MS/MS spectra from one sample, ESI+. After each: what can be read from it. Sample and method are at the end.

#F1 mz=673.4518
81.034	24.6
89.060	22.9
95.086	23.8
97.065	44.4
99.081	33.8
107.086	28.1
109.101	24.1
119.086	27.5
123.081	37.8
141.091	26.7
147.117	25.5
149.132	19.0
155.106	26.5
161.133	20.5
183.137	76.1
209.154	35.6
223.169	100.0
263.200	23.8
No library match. No confident formula. Small ions: 161.133 C12H17+, 147.117 C11H15+, 123.081 C8H11O+, 119.086 C9H11+, 109.101 C8H13+, 107.086 C8H11+, 99.081 C6H11O+, 97.065 C6H9O+, 95.086 C7H11+, 89.060 C4H9O2+, 81.034 C5H5O+. Commonly read as 89.060 (polyethylene glycol unit), though other structures fit. Elutes at 11.4 min.

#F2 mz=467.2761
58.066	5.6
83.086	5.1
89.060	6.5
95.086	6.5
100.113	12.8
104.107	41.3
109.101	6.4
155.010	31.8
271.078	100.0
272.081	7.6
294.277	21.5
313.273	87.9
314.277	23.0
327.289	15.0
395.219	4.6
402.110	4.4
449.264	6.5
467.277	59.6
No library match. No confident formula. Small ions: 109.101 C8H13+, 104.107 C5H14NO+, 100.113 C6H14N+, 95.086 C7H11+, 89.060 C4H9O2+, 83.086 C6H11+, 58.066 C3H8N+. Commonly read as 104.107 (choline), though other structures fit. Elutes at 11.8 min.

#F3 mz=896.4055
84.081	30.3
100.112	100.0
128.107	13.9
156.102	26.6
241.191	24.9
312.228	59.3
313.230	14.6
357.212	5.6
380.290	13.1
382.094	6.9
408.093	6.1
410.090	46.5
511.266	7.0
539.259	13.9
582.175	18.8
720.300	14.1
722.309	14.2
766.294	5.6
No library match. No confident formula. Small ions: 128.107 C7H14NO+, 100.112 C6H14N+, 84.081 C5H10N+. Commonly read as 84.081 (lysine or pipecolate immonium), though other structures fit. Elutes at 11.7 min.

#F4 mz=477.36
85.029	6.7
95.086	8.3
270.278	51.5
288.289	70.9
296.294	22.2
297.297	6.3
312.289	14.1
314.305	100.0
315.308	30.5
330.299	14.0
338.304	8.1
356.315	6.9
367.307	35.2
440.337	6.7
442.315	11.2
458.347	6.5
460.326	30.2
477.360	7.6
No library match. No confident formula. Small ions: 95.086 C7H11+, 85.029 C4H5O2+. Elutes at 11.8 min.

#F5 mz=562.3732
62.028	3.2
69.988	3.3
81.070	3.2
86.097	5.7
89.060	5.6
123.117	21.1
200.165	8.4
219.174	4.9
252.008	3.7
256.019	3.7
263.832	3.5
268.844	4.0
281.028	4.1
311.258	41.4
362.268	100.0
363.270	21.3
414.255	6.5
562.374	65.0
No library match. No confident formula. Small ions: 123.117 C9H15+, 89.060 C4H9O2+, 86.097 C5H12N+. Elutes at 11.8 min.

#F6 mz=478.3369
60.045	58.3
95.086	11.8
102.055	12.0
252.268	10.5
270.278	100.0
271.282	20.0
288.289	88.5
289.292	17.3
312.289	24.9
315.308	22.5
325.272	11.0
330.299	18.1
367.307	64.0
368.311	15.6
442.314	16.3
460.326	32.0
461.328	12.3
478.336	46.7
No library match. No confident formula. Small ions: 102.055 C4H8NO2+, 95.086 C7H11+, 60.045 C2H6NO+. Elutes at 11.8 min.

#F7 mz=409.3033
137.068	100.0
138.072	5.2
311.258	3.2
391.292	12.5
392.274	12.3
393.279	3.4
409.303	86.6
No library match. No confident formula. Elutes at 11.9 min.

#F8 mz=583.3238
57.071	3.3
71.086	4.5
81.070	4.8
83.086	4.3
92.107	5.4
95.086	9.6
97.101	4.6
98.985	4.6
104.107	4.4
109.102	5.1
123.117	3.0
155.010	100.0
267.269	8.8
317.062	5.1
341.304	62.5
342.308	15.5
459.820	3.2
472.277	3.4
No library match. No confident formula. Small ions: 109.102 C8H13+, 95.086 C7H11+. Elutes at 11.9 min.

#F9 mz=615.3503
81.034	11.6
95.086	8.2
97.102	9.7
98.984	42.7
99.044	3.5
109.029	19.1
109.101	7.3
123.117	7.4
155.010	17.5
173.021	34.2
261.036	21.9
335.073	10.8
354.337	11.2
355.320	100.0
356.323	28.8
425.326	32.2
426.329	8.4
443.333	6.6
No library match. No confident formula. Small ions: 123.117 C9H15+, 109.101 C8H13+, 109.029 C6H5O2+, 97.102 C7H13+, 95.086 C7H11+, 81.034 C5H5O+. Elutes at 11.4 min.

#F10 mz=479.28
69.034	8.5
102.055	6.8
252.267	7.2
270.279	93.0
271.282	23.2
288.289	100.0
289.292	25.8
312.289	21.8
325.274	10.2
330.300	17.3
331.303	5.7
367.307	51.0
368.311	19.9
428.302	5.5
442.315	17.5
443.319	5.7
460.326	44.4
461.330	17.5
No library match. No confident formula. Small ions: 102.055 C4H8NO2+, 69.034 C4H5O+. Elutes at 11.8 min.

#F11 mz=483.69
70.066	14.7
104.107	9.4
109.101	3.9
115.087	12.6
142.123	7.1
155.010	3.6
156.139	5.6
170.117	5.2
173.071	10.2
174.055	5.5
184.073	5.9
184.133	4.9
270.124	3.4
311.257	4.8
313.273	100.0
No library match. No confident formula. Small ions: 156.139 C9H18NO+, 115.087 C5H11N2O+, 104.107 C5H14NO+, 70.066 C4H8N+. Elutes at 11.5 min.

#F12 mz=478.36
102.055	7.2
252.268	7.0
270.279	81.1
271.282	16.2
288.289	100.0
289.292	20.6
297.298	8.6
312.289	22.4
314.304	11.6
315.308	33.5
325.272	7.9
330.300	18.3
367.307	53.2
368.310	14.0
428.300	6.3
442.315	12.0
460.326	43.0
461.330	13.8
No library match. No confident formula. Small ions: 102.055 C4H8NO2+. Elutes at 11.8 min.

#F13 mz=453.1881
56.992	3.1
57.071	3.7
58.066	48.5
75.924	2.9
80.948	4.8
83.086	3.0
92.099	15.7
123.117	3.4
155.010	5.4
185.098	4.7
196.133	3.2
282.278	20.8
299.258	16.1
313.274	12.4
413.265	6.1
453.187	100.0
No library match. No confident formula. Small ions: 123.117 C9H15+, 83.086 C6H11+, 58.066 C3H8N+, 57.071 C4H9+. Elutes at 11.4 min.

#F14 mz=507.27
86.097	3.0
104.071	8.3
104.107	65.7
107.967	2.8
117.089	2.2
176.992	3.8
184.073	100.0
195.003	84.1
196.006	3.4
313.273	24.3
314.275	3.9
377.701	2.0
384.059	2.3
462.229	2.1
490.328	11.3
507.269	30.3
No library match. No confident formula. Small ions: 104.107 C5H14NO+, 104.071 C4H10NO2+. Commonly read as 104.107 (choline), though other structures fit. Elutes at 11.5 min.

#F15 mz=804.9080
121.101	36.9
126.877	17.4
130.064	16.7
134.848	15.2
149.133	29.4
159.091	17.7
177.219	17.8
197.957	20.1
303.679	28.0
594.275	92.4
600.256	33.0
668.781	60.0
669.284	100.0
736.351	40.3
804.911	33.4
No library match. No confident formula. Small ions: 149.133 C11H17+, 121.101 C9H13+. Elutes at 11.6 min.

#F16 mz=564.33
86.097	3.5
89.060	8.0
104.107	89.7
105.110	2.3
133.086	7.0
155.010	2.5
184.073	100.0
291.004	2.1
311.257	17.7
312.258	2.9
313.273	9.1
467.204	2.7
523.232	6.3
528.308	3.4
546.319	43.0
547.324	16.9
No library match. No confident formula. Small ions: 104.107 C5H14NO+, 89.060 C4H9O2+. Commonly read as 104.107 (choline), though other structures fit. Elutes at 11.6 min.

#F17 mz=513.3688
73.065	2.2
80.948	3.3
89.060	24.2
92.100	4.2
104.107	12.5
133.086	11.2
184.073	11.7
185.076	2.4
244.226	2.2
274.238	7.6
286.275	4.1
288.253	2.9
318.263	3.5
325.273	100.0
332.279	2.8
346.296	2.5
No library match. No confident formula. Small ions: 133.086 C6H13O3+, 104.107 C5H14NO+, 89.060 C4H9O2+. Commonly read as 89.060 (polyethylene glycol unit), though other structures fit. Elutes at 11.2 min.

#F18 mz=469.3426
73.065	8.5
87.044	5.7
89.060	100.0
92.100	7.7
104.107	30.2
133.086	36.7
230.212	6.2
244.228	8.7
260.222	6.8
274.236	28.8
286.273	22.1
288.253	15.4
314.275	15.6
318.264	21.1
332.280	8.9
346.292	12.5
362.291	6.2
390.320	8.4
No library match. No confident formula. Small ions: 104.107 C5H14NO+, 89.060 C4H9O2+, 87.044 C4H7O2+, 73.065 C4H9O+. Commonly read as 104.107 (choline), 89.060 (polyethylene glycol unit), though other structures fit. Elutes at 11.2 min.

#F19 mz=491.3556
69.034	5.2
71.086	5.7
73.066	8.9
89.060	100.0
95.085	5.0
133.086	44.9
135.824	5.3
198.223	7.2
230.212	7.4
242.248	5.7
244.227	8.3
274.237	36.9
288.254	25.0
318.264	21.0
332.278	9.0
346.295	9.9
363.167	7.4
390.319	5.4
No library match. No confident formula. Small ions: 133.086 C6H13O3+, 89.060 C4H9O2+, 73.066 C4H9O+. Commonly read as 133.086 (polyethylene glycol unit), 89.060 (polyethylene glycol unit), though other structures fit. Elutes at 11.2 min.

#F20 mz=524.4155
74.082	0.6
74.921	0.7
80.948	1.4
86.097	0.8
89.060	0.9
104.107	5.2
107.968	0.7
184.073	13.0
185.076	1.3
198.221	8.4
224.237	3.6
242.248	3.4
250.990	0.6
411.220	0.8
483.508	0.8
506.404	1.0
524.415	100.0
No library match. No confident formula. Small ions: 104.107 C5H14NO+, 89.060 C4H9O2+, 86.097 C5H12N+. Commonly read as 104.107 (choline), though other structures fit. Elutes at 11.2 min.

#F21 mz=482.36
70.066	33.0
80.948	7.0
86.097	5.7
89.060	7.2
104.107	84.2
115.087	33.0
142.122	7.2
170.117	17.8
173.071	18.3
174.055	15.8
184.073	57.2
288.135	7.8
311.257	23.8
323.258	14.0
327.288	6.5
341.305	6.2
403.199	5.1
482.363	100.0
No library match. No confident formula. Small ions: 115.087 C5H11N2O+, 104.107 C5H14NO+, 89.060 C4H9O2+, 86.097 C5H12N+, 70.066 C4H8N+. Commonly read as 104.107 (choline), 70.066 (proline immonium), though other structures fit. Elutes at 11.6 min.

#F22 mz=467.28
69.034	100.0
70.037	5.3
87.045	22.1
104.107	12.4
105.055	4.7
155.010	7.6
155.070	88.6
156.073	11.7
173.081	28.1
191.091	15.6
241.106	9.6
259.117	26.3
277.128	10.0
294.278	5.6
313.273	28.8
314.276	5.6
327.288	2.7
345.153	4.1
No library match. No confident formula. Small ions: 104.107 C5H14NO+, 87.045 C4H7O2+, 69.034 C4H5O+. Elutes at 11.1 min.

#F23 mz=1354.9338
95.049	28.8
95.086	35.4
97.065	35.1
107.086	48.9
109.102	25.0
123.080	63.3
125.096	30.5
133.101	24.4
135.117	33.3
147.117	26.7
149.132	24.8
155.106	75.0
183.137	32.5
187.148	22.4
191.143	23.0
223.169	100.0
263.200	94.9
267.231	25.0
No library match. No confident formula. Small ions: 135.117 C10H15+, 133.101 C10H13+, 125.096 C8H13O+, 109.102 C8H13+, 107.086 C8H11+, 97.065 C6H9O+, 95.086 C7H11+, 95.049 C6H7O+. Elutes at 11.3 min.

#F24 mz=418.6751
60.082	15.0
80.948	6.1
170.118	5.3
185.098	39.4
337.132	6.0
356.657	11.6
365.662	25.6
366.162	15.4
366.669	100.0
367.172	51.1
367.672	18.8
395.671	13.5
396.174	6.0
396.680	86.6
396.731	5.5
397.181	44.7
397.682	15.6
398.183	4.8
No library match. No confident formula. Small ions: 170.118 C9H16NO2+, 60.082 C3H10N+. Elutes at 11.2 min.

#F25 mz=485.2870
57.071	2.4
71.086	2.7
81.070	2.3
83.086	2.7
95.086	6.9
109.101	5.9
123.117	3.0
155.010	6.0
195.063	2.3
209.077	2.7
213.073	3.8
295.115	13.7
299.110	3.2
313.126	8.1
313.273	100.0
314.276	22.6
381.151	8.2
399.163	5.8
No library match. No confident formula. Small ions: 109.101 C8H13+, 95.086 C7H11+. Elutes at 11.7 min.

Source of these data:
Organism or sample type: Theonella swinhoei
Instrument: Q Exactive
Study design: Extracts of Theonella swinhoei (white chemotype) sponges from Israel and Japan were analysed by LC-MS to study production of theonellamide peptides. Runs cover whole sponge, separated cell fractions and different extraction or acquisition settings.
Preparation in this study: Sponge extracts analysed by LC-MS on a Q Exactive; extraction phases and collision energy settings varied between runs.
Project: Theonella swinhoei (white chemotype)
